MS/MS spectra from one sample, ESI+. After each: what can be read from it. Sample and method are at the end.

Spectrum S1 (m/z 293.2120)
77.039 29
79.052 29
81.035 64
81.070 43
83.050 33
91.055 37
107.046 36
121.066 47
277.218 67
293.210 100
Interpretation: Composition C18H29O3+; not identified further. tR 3.8 min.

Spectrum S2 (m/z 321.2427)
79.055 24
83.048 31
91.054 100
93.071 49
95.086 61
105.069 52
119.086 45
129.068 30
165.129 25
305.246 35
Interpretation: Composition C20H33O3+; not identified further. tR 3.8 min.

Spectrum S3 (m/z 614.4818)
81.033 19 C5H5O+
86.095 17
87.043 13 C4H7O2+
89.060 100 C4H9O2+
97.063 15
133.084 37
177.115 20
498.148 39
557.152 28
558.165 15
Interpretation: Tentative composition C31H68NO10+. Confidence 0.57. tR 3.9 min.
Ranked candidates for C31H64O10 [M+NH4]+: CCCCCCCCCCCCCOCCOCCOCCOCCOCCOCCOCCOCCOCCO 0.20 | not listed 0.80

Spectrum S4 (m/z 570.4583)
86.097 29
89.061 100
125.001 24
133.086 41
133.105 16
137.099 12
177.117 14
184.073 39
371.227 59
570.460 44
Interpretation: Small ions: 89.061 C4H9O2+, 86.097 C5H12N+. No confident formula. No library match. tR 3.9 min.

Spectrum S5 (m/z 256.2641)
79.051 2
86.004 2
88.050 3
88.077 27 C4H10NO+
102.092 7 C5H12NO+
133.051 3
176.983 2
238.127 3
238.253 3 C16H32N+ (loss of H2O)
256.263 100 C16H34NO+ precursor
Interpretation: C16H34NO+; most likely C16H33NO as [M+H]+. No structure assigned. Confidence 0.74. tR 4.0 min.

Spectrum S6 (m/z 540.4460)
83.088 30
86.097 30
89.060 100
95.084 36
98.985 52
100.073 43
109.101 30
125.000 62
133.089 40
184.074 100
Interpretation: Small ions: 109.101 C8H13+, 89.060 C4H9O2+, 86.097 C5H12N+. No confident formula. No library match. tR 4.1 min.

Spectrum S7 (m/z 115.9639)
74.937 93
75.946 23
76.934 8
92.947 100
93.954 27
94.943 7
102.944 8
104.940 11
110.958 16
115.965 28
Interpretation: Reads as inorganic or metal-containing ion. Confidence 0.80. tR 4.1 min.

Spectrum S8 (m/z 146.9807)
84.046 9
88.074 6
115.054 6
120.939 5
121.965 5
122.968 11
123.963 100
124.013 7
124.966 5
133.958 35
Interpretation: Reads as inorganic or metal-containing ion. Confidence 0.80. tR 4.2 min.

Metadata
Organism: Mus musculus
MS platform: maXis
Health: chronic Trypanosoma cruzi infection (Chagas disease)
Material: heart tissue
Study: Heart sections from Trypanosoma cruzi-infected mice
